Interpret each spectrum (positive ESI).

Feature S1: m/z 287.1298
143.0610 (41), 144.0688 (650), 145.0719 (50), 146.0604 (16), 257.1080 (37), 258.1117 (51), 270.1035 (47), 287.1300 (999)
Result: Best ion formula, uncertain: C18H15N4+. RT 8.2 min.
Annotated peaks: 287.1300: precursor; 270.1035: C18H12N3+ (loss of NH3); 144.0688: C9H8N2+•; 143.0610: C9H7N2+ (loss of C9H8N2)

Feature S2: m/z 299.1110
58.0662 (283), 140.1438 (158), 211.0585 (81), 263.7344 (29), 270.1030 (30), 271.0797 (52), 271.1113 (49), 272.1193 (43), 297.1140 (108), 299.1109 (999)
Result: The ion is C12H20NaO7+. A better scan would help confirm this. RT 8.4 min.

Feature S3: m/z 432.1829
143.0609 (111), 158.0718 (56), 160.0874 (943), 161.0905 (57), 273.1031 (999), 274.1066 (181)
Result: Fragments with one fitting formula: 160.0874 C9H10N3+, 158.0718 C9H8N3+, 143.0609 C9H7N2+. Formula candidates: C19H26N7O3S+ 0.16. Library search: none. RT 8.4 min.

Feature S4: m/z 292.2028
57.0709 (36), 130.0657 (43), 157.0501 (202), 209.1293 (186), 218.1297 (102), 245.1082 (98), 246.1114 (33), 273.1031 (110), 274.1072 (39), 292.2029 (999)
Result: C16H26N3O2+; most likely C16H25N3O2 as [M+H]+. No structure assigned. RT 8.5 min.

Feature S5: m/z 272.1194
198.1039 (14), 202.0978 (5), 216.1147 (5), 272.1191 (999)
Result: Best ion formula, uncertain: C18H14N3+. A better scan would help confirm this. RT 8.5 min.

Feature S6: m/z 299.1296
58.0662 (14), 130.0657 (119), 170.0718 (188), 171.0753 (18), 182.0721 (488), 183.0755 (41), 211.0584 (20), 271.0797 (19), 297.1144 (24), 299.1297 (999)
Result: Best ion formula, uncertain: C19H15N4+. RT 8.6 min.
Annotated peaks: 299.1297: precursor; 182.0721: C11H8N3+ (loss of C8H7N); 170.0718: C10H8N3+ (loss of C9H7N); 130.0657: C9H8N+ (loss of C10H7N3)

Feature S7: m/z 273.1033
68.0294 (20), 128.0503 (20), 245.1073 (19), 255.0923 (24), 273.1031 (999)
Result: C18H13N2O+; most likely C18H12N2O as [M+H]+. No structure assigned. RT 8.7 min.
Possible structures for C18H12N2O [M+H]+ (probability): 3-(quinolin-2-ylmethylidene)-1H-indol-2-one, O=C1Nc2ccccc2C1=Cc1ccc2ccccc2n1: 26%; not listed: 74%
Annotated peaks: 273.1031: precursor; 255.0923: C18H11N2+ (loss of H2O); 128.0503: C9H6N+ (loss of C9H7NO)

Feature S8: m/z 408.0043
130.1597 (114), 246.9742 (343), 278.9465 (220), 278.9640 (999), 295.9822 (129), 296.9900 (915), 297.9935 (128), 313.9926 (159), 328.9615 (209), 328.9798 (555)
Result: Likely inorganic or metal-containing ion. RT 8.8 min.

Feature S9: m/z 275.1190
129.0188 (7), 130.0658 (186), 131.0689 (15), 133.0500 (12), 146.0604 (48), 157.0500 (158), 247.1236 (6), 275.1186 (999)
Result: Fragments with one fitting formula: 130.0658 C9H8N+. Formula: undetermined. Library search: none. RT 8.8 min.

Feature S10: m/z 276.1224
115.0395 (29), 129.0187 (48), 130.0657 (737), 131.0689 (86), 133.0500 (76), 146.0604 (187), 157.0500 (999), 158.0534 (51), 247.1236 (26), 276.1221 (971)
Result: Best ion formula, uncertain: C13H19NNaO4+. RT 8.8 min.
Annotated peaks: 276.1221: precursor; 157.0500: C7H9O4+ (loss of C6H10NNa); 146.0604: C9H8NO+ (loss of C4H11NaO3); 133.0500: C5H9O4+ (loss of C8H10NNa); 130.0657: C9H8N+ (loss of C4H11NaO4); 129.0187: C5H5O4+ (loss of C8H14NNa)

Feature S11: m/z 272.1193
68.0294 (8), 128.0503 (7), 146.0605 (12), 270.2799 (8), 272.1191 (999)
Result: The ion is C18H14N3+. A better scan would help confirm this. RT 8.8 min.

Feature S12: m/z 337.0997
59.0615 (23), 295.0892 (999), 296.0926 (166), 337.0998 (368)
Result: Mass differences fit C2H2O to 295.0892. Formula candidates: C20H18O3P+ 0.28; C21H18ClO2+ 0.08. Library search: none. RT 8.9 min.

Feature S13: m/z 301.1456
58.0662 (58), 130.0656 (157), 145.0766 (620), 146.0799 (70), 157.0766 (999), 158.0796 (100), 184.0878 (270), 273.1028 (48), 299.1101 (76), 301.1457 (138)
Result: C19H17N4+; most likely C19H16N4 as [M+H]+. No structure assigned. RT 8.9 min.
Annotated peaks: 301.1457: precursor; 184.0878: C11H10N3+ (loss of C8H7N); 157.0766: C10H9N2+ (loss of C9H8N2); 145.0766: C9H9N2+ (loss of C10H8N2); 130.0656: C9H8N+ (loss of C10H9N3); 58.0662: C3H8N+

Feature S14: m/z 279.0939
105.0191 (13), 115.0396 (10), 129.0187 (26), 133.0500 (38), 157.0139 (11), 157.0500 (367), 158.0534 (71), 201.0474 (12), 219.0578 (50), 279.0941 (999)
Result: Best ion formula, uncertain: C18H16OP+. RT 8.9 min.

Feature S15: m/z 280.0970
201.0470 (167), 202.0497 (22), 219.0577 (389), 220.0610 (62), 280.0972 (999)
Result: Best ion formula, uncertain: C18H16OP+. What was isolated is the M+1 isotope of that ion. RT 8.9 min.

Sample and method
Source: Homo sapiens
Mass spectrometer: Q Exactive
Study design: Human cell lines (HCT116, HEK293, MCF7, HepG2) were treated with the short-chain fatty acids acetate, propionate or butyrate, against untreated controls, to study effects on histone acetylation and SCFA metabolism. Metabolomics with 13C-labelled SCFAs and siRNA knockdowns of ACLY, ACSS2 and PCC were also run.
This injection: material: cultured cells
Study: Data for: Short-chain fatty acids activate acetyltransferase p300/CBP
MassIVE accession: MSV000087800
